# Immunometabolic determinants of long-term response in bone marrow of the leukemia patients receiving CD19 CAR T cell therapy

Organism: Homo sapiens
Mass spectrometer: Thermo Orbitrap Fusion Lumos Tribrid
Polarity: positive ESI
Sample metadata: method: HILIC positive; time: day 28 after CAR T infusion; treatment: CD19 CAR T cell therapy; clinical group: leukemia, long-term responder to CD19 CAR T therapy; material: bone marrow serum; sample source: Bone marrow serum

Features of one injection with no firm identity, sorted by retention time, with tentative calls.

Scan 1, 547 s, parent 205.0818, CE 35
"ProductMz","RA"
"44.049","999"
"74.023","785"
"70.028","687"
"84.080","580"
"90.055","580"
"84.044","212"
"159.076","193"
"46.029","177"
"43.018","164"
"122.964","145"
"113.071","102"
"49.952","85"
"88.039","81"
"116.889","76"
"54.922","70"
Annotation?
Neutral losses: CH2O2 to 159.076. Fragments: 90.055 C3H8NO2+, 84.080 C5H10N+, 84.044 C4H6NO+, 74.023 C2H4NO2+, 70.028 C3H4NO+, 44.049 C2H6N+. Tentatively beta-aspartyl-alanine, CC(NC(=O)CC(N)C(=O)O)C(=O)O (C7H12N2O5, [M+H]+). Class: Peptidomimetics. Confidence 0.54.
Chance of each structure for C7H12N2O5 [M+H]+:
  beta-aspartyl-alanine, CC(NC(=O)CC(N)C(=O)O)C(=O)O (0.54)
  aspartylalanine, CC(NC(=O)C(N)CC(=O)O)C(=O)O (0.08)
  Ala-asp, CC(N)C(=O)NC(CC(=O)O)C(=O)O (0.04)
  other (0.34)

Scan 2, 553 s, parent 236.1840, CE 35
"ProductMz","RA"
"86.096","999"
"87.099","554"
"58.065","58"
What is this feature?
Likely formula C14H22N2O ([M+H]+, ion C14H23N2O+). The selected precursor is its M+1 isotope peak. Confidence 0.92.

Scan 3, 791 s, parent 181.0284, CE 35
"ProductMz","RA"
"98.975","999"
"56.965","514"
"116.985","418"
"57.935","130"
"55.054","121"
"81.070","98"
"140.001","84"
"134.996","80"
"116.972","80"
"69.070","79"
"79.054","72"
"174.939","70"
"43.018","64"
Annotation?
Reads as inorganic or metal-containing ion. Confidence 0.80.

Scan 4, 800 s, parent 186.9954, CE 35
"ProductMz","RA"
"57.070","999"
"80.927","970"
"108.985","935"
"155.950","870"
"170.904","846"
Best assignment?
Reads as inorganic or metal-containing ion. Confidence 0.65.

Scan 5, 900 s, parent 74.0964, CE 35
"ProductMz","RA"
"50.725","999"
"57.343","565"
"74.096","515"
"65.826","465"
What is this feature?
The ion is C4H12N+. A better scan would help confirm this. Much of the strong signal is not assigned to this ion.

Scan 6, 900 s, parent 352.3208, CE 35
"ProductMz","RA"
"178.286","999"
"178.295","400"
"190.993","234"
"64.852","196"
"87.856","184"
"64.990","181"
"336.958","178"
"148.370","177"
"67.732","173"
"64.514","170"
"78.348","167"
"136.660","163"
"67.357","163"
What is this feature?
Tentative composition C22H42NO2+. Much of the strong signal is not assigned to this ion.
